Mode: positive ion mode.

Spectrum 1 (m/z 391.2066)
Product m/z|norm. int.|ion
70.0654|100|C4H8N+
214.1074|62|C10H16NO4+ (C7H15NO4 lost)
81.0330|36|C5H5O+
196.0986|24|C13H12N2+•
112.0767|18|C6H10NO+
154.0855|16|C8H12NO2+
142.0852|10|
150.0560|10|C8H8NO2+
337.1768|10|C17H25N2O5+ (3 H2O lost)
152.0698|9|C8H10NO2+
148.0771|8|
84.0791|8|
190.1218|8|C12H16NO+
230.1397|7|C11H20NO4+ (C6H11NO4 lost)
Assignment: C17H31N2O8+; most likely C17H30N2O8 as [M+H]+. No structure assigned. Likely class: Carboxylic acids and derivatives. This scan alone may not settle the call. Observed at 99 s.
Possible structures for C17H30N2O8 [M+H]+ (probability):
- CC(C)CC(NC(=O)C1CCCN1CC(=O)C(O)C(O)C(O)CO)C(=O)O (in silico): 0.10
- none of these: 0.90

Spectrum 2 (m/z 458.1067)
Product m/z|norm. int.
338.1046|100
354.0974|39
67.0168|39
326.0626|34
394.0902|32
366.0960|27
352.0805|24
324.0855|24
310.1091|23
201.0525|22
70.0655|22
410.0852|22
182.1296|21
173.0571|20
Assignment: Neutral losses: CH2O2 + H2O to 394.0902. By mass alone: 70.0655 C4H8N+. Observed at 100 s.

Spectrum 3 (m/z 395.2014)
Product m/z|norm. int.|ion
311.1593|100|C15H23N2O5+ (CH8O4 lost)
341.1682|41|
132.1018|22|C6H14NO2+
233.1464|18|
218.1025|15|C9H16NO5+ (C7H15NO4 lost)
110.0596|14|C6H8NO+
44.0489|14|C2H6N+
140.0720|12|
74.0589|11|
132.0661|10|C5H10NO3+
359.2101|10|
257.1484|10|C12H21N2O4+ (C4H10O5 lost)
359.1849|9|
377.1956|9|
Assignment: C16H31N2O9+; most likely C16H30N2O9 as [M+H]+. No structure assigned. This scan alone may not settle the call. Observed at 99 s.

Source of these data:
Sample origin: Penicillium atrosanguineum
MS platform: 6545 Q-TOF LC/MS
Preparation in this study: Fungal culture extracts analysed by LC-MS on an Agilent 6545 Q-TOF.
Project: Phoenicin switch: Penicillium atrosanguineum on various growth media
